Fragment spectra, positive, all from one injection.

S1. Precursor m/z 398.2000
379.3125 154
314.9104 64
173.0958 72 = C12H13O+
173.0810 314 = C8H13O4+
169.0893 85
159.0643 77
155.0704 1000 = C8H11O3+
141.0547 313 = C7H9O3+
133.0646 90 = C9H9O+
127.0748 125 = C7H11O2+
125.0596 145 = C7H9O2+
119.0856 890 = C9H11+
113.0596 105 = C6H9O2+
111.0442 118 = C6H7O2+
109.0285 82 = C6H5O2+
99.0442 338 = C5H7O2+
97.0285 93 = C5H5O2+
95.0493 150 = C6H7O+
89.0596 96 = C4H9O2+
87.0442 73 = C4H7O2+
85.0285 128 = C4H5O2+
81.0338 425 = C5H5O+
Annotation?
Best ion formula, uncertain: C16H32NO10+. This ion alone may not settle the call. (p = 0.58). It comes off at 6.3 min.

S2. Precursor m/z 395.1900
173.0815 125 = C8H13O4+
168.9396 30
155.0704 1000 = C8H11O3+
141.0549 40
127.0757 62 = C7H11O2+
125.0598 141 = C7H9O2+
118.0296 28
113.0597 29
109.0287 34
99.0440 322 = C5H7O2+
97.0650 37
95.0494 300 = C6H7O+
89.0599 68 = C4H9O2+
81.0337 58 = C5H5O+
75.0444 50 = C3H7O2+
57.0706 29
Best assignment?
Likely formula C17H30O10 ([M+H]+, ion C17H31O10+). (p = 0.79). It comes off at 6.3 min.
Ranked candidates for C17H30O10 [M+H]+: COCC1OC(OC2C3COC(O3)C(OC)C2OC)C(OC)C(OC)C1O (in silico): 10%; COCC1OC(OC2C3COC(O3)C(O)C2OC)C(OC)C(OC)C1OC (in silico): 3%; COCC1OC(OC2C=C(OC)C(O)OC2CO)C(OC)C(OC)C1OC: 3%; COCC1OC(OC2C3COC(O3)C(OC)C2OC)C(O)C(OC)C1OC (in silico): 3%; other: 81%

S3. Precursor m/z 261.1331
261.1334 239 = C12H21O6+ precursor
243.2107 180
185.0809 261 = C9H13O4+ (C3H8O2 lost)
161.1328 91
141.0549 451 = C7H9O3+ (C5H12O3 lost)
135.1172 106 = C10H15+ (C2H6O6 lost)
133.1019 60 = C10H13+ (C2H8O6 lost)
127.0391 176 = C6H7O3+ (C6H14O3 lost)
121.1012 161 = C9H13+ (C3H8O6 lost)
113.0598 163 = C6H9O2+ (C6H12O4 lost)
111.0439 218 = C6H7O2+ (C6H14O4 lost)
109.0286 186 = C6H5O2+ (C6H16O4 lost)
107.0859 52 = C8H11+ (C4H10O6 lost)
103.0752 305 = C5H11O2+ (C7H10O4 lost)
99.0441 201 = C5H7O2+ (C7H14O4 lost)
95.0858 60 = C7H11+ (C5H10O6 lost)
93.0698 87 = C7H9+ (C5H12O6 lost)
87.0443 54 = C4H7O2+ (C8H14O4 lost)
85.0282 43 = C4H5O2+ (C8H16O4 lost)
84.9597 321
83.0494 87 = C5H7O+ (C7H14O5 lost)
81.0701 67 = C6H9+ (C6H12O6 lost)
81.0336 377 = C5H5O+ (C7H16O5 lost)
79.0544 76 = C6H7+ (C6H14O6 lost)
71.8870 44
71.0495 47 = C4H7O+ (C8H14O5 lost)
71.0130 51 = C3H3O2+ (C9H18O4 lost)
69.0339 56 = C4H5O+ (C8H16O5 lost)
60.9692 36
59.0496 1000 = C3H7O+
59.0256 42
What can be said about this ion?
Best ion formula, uncertain: C12H21O6+. (p = 0.72). It comes off at 6.3 min.

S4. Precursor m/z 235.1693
235.1694 1000 = C15H23O2+ precursor
217.1949 55
203.0700 16
179.1065 283 = C11H15O2+ (piece *c1cc(C=O)cc(C(C)(C)C)c1O)
175.0749 17
161.1319 16 = C12H17+ (C3H6O2 lost)
161.0599 21
147.1168 24 = C11H15+ (C4H8O2 lost)
141.0547 62
133.1015 18 = C10H13+ (C5H10O2 lost)
127.0389 27
123.0438 24 = C7H7O2+ (C8H16 lost)
121.1014 23 = C9H13+ (C6H10O2 lost)
119.0857 21 = C9H11+ (C6H12O2 lost)
119.0703 20
109.1010 57 = C8H13+ (C7H10O2 lost)
109.0284 22 = C6H5O2+ (C9H18 lost)
107.0855 19 = C8H11+ (C7H12O2 lost)
105.0701 27 = C8H9+ (C7H14O2 lost)
101.0598 24 = C5H9O2+ (C10H14 lost)
99.0441 116 = C5H7O2+ (C10H16 lost)
97.0283 55 = C5H5O2+ (C10H18 lost)
95.0856 94 = C7H11+ (C8H12O2 lost)
91.0545 14 = C7H7+ benzyl/tropylium
87.0443 108 = C4H7O2+ (C11H16 lost)
85.0286 76 = C4H5O2+ (C11H18 lost)
84.9600 16
83.0494 14 = C5H7O+ (C10H16O lost)
81.0700 61 = C6H9+ (C9H14O2 lost)
81.0338 47 = C5H5O+ (C10H18O lost)
71.0495 40 = C4H7O+ (C11H16O lost)
69.0703 16 = C5H9+ (C10H14O2 lost)
67.0547 24 = C5H7+ (C10H16O2 lost)
59.0497 127 = C3H7O+ (C12H16O lost)
57.0704 239 = C4H9+ (piece *C(C)(C)C)
55.0547 14 = C4H7+ (C11H16O2 lost)
Annotation?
[M+H]+ of C15H22O2, probably 3,5-Ditert-butyl-4-hydroxybenzaldehyde, CC(C)(C)c1cc(C=O)cc(C(C)(C)C)c1O. (p = 0.73). It comes off at 6.3 min.
Ranked candidates for C15H22O2 [M+H]+: 3,5-Ditert-butyl-4-hydroxybenzaldehyde, CC(C)(C)c1cc(C=O)cc(C(C)(C)C)c1O: 73%; 3,5-Di-tert-butylsalicylaldehyde, CC(C)(C)c1cc(C=O)c(O)c(C(C)(C)C)c1: 12%; other: 15%

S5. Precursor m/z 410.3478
393.3208 336 = C21H45O6+ (NH3 lost)
387.1848 124
312.8270 55
239.1498 309 = C10H23O6+ (C11H25N lost)
199.8462 59
155.0708 129 = C8H11O3+
133.0864 440
109.0286 89 = C6H5O2+
99.0444 62 = C5H7O2+
97.0286 57 = C5H5O2+
95.0485 48 = C6H7O+
89.0598 1000
87.0442 73 = C4H7O2+
85.1014 412 = C6H13+
85.0285 69 = C4H5O2+
79.0707 46
73.0646 55 = C4H9O+
72.0756 54
71.0859 323 = C5H11+
57.0704 407 = C4H9+
What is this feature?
Tentatively 2-[2-[2-[2-(2-undecoxyethoxy)ethoxy]ethoxy]ethoxy]ethanol, CCCCCCCCCCCOCCOCCOCCOCCOCCO or a related isomer (C21H44O6, [M+NH4]+). (p = 0.55). It comes off at 6.3 min.
Ranked candidates for C21H44O6 [M+NH4]+: 2-[2-[2-[2-(2-undecoxyethoxy)ethoxy]ethoxy]ethoxy]ethanol, CCCCCCCCCCCOCCOCCOCCOCCOCCO: 55%; CC(C)CCCCCCCCOCCOCCOCCOCCOCCO: 6%; CCCCCCCC(C)CCOCCOCCOCCOCCOCCO: 5%; CCC(C)CCCCCCCOCCOCCOCCOCCOCCO: 5%; other: 29%

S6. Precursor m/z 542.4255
315.9962 49
277.1633 50
177.1131 102 = C8H17O4+
155.0704 256 = C8H11O3+
141.0544 99 = C7H9O3+
133.0863 562 = C6H13O3+
127.0390 54 = C6H7O3+
117.0912 58 = C6H13O2+
99.0441 63 = C5H7O2+
96.9314 45
89.0598 1000 = C4H9O2+
87.0445 81 = C4H7O2+
85.1012 343 = C6H13+
85.0287 77 = C4H5O2+
81.0332 46 = C5H5O+
74.9543 42
71.0861 217 = C5H11+
57.0704 418 = C4H9+
Annotation?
Tentatively CCCCCCCCCCCOCCOCCOCCOCCOCCOCCOCCOCCO or a related isomer (C27H56O9, [M+NH4]+). Likely class: Organooxygen compounds. (p = 0.58). It comes off at 6.3 min.
Ranked candidates for C27H56O9 [M+NH4]+: CCCCCCCCCCCOCCOCCOCCOCCOCCOCCOCCOCCO: 58%; other: 42%

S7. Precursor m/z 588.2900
558.6772 40
190.8813 39
173.0811 143 = C8H13O4+
159.0655 53 = C7H11O4+
156.0737 44
155.0705 1000 = C8H11O3+
141.0545 220 = C7H9O3+
131.0687 39
127.0753 84 = C7H11O2+
125.0602 68 = C7H9O2+
113.0599 38
111.0446 53 = C6H7O2+
109.0287 51 = C6H5O2+
99.0444 179 = C5H7O2+
97.0285 58 = C5H5O2+
95.0491 138 = C6H7O+
89.0598 190 = C4H9O2+
85.0286 36
81.0337 136 = C5H5O+
78.0284 28
59.0496 129 = C3H7O+
What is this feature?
Best ion formula, uncertain: C24H46NO15+. (p = 0.67). It comes off at 6.3 min.

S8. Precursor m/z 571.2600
538.8173 32
272.2445 33
155.0705 1000 = C8H11O3+
151.0480 31
146.1075 37
141.0546 68 = C7H9O3+
127.0749 47 = C7H11O2+
125.0594 64 = C7H9O2+
109.0289 44 = C6H5O2+
99.0442 216 = C5H7O2+
95.0492 171 = C6H7O+
86.0979 34
85.0286 42 = C4H5O2+
81.0339 66 = C5H5O+
75.0445 55 = C3H7O2+
What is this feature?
Likely formula C24H42O15 ([M+H]+, ion C24H43O15+). (p = 0.74). It comes off at 6.3 min.
Ranked candidates for C24H44O16 [M+H-H2O]+: COCC1OC(OC2C(COC)OC(OC3C(COC)OC(O)C(OC)C3O)C(OC)C2O)C(OC)C(O)C1O: 14%; COCC1OC(OC2C(COC)OC(OC3C(COC)OC(O)C(O)C3OC)C(O)C2OC)C(O)C(OC)C1O: 6%; COC1C(O)OC(CO)C(OC2OC(CO)C(OC3OC(CO)C(O)C(OC)C3OC)C(OC)C2OC)C1OC: 4%; other: 76%

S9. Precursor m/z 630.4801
521.5311 83
463.9201 99
177.1118 173 = C8H17O4+
155.0708 96 = C8H11O3+
141.0028 74 = C2H5O7+
133.0861 475 = C6H13O3+
117.0914 75 = C6H13O2+
99.0441 85 = C5H7O2+
97.1013 96 = C7H13+
89.0598 1000 = C4H9O2+
87.0444 108 = C4H7O2+
85.1013 322 = C6H13+
71.0857 131 = C5H11+
57.0704 161 = C4H9+
What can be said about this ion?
Tentatively CCCCCCCCCCCOCCOCCOCCOCCOCCOCCOCCOCCOCCOCCO or a related isomer (C31H64O11, [M+NH4]+). Likely class: Organooxygen compounds. (p = 0.59). It comes off at 6.3 min.
Ranked candidates for C31H64O11 [M+NH4]+: CCCCCCCCCCCOCCOCCOCCOCCOCCOCCOCCOCCOCCOCCO: 59%; other: 41%

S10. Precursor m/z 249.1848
249.1851 1000 = C16H25O2+ precursor
221.0818 17
217.0489 22
207.0647 15
194.1264 23
193.1224 559 = C12H17O2+ (C4H8 lost)
192.9111 20
189.0547 49
175.1481 13
173.0809 18
161.0603 15
141.0548 105
137.0598 98 = C8H9O2+ (C8H16 lost)
133.0648 49 = C9H9O+ (C7H16O lost)
127.0396 15
125.0596 49 = C7H9O2+ (C9H16 lost)
125.0227 13
113.0598 26 = C6H9O2+ (C10H16 lost)
111.0441 17
109.0285 69 = C6H5O2+ (C10H20 lost)
101.0600 29 = C5H9O2+ (C11H16 lost)
99.0441 122 = C5H7O2+ (C11H18 lost)
97.0285 23 = C5H5O2+ (C11H20 lost)
95.0494 23 = C6H7O+ (C10H18O lost)
87.0445 94 = C4H7O2+ (C12H18 lost)
85.0285 28 = C4H5O2+ (C12H20 lost)
84.9598 16
81.0702 15
81.0336 56 = C5H5O+ (C11H20O lost)
79.0543 14
75.0448 13
73.0650 64 = C4H9O+ (C12H16O lost)
71.0495 22 = C4H7O+ (C12H18O lost)
59.0496 66 = C3H7O+ (C13H18O lost)
57.0704 172 = C4H9+ (C12H16O2 lost)
55.0183 17
Identity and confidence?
Tentatively 3',5'-Bis(tert-butyl)-4'-hydroxyacetophenone, CC(=O)c1cc(C(C)(C)C)c(O)c(C(C)(C)C)c1 or a related isomer (C16H24O2, [M+H]+). (p = 0.52). It comes off at 6.4 min.
Ranked candidates for C16H24O2 [M+H]+: 3',5'-Bis(tert-butyl)-4'-hydroxyacetophenone, CC(=O)c1cc(C(C)(C)C)c(O)c(C(C)(C)C)c1: 41%; other: 59%

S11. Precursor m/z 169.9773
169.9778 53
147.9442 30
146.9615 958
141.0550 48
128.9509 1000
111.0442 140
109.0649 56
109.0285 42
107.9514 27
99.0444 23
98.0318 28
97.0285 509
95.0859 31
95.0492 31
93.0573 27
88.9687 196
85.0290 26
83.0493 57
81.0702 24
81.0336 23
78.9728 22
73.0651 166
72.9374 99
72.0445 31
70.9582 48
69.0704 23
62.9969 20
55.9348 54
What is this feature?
Likely iron adduct ion: FeC4H6N2O2+. (p = 0.77). It comes off at 6.4 min.

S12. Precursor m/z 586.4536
483.4776 46
343.0952 62
177.1120 161 = C8H17O4+
155.0706 196 = C8H11O3+
133.0860 487 = C6H13O3+
99.1169 72 = C7H15+
94.0206 36
89.0598 1000 = C4H9O2+
87.0443 42 = C4H7O2+
85.1013 320 = C6H13+
71.0858 256 = C5H11+
57.0704 297 = C4H9+
Identity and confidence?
Tentatively CCCCCCCCCCCOCCOCCOCCOCCOCCOCCOCCOCCOCCO or a related isomer (C29H60O10, [M+NH4]+). (p = 0.52). It comes off at 6.4 min.
Ranked candidates for C29H60O10 [M+NH4]+: CCCCCCCCCCCOCCOCCOCCOCCOCCOCCOCCOCCOCCO: 52%; other: 48%

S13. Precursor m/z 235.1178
217.1946 898
189.1632 113
161.1324 207
159.0655 144 = C7H11O4+ (C3H8O2 lost)
147.1171 222
141.0546 427 = C7H9O3+ (C3H10O3 lost)
137.0969 132 = C9H13O+ (CH6O5 lost)
135.1167 390
133.1020 141
127.0391 135 = C6H7O3+ (C4H12O3 lost)
123.1168 163 = C9H15+ (CH4O6 lost)
121.1011 386 = C9H13+ (CH6O6 lost)
119.0853 116 = C9H11+ (CH8O6 lost)
119.0702 156 = C5H11O3+ (C5H8O3 lost)
113.0595 114 = C6H9O2+ (C4H10O4 lost)
109.1011 584 = C8H13+ (C2H6O6 lost)
109.0286 496 = C6H5O2+ (C4H14O4 lost)
105.0700 166 = C8H9+ (C2H10O6 lost)
101.0597 183 = C5H9O2+ (C5H10O4 lost)
99.0806 133 = C6H11O+ (C4H8O5 lost)
99.0442 1000 = C5H7O2+ (C5H12O4 lost)
97.0287 167 = C5H5O2+ (C5H14O4 lost)
95.0856 736 = C7H11+ (C3H8O6 lost)
93.0699 379 = C7H9+ (C3H10O6 lost)
87.0443 764 = C4H7O2+ (C6H12O4 lost)
85.0285 526 = C4H5O2+ (C6H14O4 lost)
83.0494 128 = C5H7O+ (C5H12O5 lost)
81.0701 735 = C6H9+ (C4H10O6 lost)
81.0337 336 = C5H5O+ (C5H14O5 lost)
79.0543 171 = C6H7+ (C4H12O6 lost)
71.0494 129 = C4H7O+ (C6H12O5 lost)
69.0699 125 = C5H9+ (C5H10O6 lost)
67.0546 410 = C5H7+ (C5H12O6 lost)
59.0497 997 = C3H7O+ (C7H12O5 lost)
57.0704 441 = C4H9+ (C6H10O6 lost)
55.0183 150 = C3H3O+ (C7H16O5 lost)
Which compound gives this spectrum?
Best ion formula, uncertain: C10H19O6+. (p = 0.83). It comes off at 6.4 min.

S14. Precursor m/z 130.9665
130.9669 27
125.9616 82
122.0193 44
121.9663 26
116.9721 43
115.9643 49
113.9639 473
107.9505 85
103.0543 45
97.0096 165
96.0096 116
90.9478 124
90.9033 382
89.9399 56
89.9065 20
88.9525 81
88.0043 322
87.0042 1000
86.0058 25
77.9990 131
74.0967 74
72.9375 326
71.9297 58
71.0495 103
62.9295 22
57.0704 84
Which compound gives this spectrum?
Likely iron adduct ion: FeC2H5NO2+. (p = 0.97). It comes off at 6.4 min.

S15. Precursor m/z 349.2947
349.2963 24 = C19H41O5+ precursor
345.1950 24
327.1851 89
195.1230 254 = C8H19O5+ (C11H22 lost)
177.1121 73
151.0965 27
133.0860 404
125.0604 26
107.0701 31
99.1170 80 = C7H15+
97.1014 33
95.0490 23
89.0599 1000
87.0439 25
85.1014 546 = C6H13+
83.0858 34
81.0337 63 = C5H5O+
73.0653 24
71.0859 450 = C5H11+
69.0704 25
57.0704 553 = C4H9+
Best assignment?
[M+H]+ of C19H40O5; probably 2-[2-[2-(2-undecoxyethoxy)ethoxy]ethoxy]ethanol, CCCCCCCCCCCOCCOCCOCCOCCO or a near isomer. (p = 0.71). It comes off at 6.4 min.
Ranked candidates for C19H40O5 [M+H]+: 2-[2-[2-(2-undecoxyethoxy)ethoxy]ethoxy]ethanol, CCCCCCCCCCCOCCOCCOCCOCCO: 71%; other: 29%

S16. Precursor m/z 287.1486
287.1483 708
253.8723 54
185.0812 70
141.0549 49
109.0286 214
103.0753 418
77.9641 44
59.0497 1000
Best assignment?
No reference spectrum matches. Formula candidates: C14H23O6+ 0.87. The first would be C14H22O6 as [M+H]+. Under C14H23O6+: main product ions: 185.0812 C9H13O4+, 141.0549 C7H9O3+, 109.0286 C6H5O2+, 103.0753 C5H11O2+, 59.0497 C3H7O+. It comes off at 6.4 min.

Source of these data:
Organism: Homo sapiens
MS platform: Q Exactive
Run details: extract: 80% methanol; time: waking; material: saliva
Study: SEED - Saliva Dataset
Accession: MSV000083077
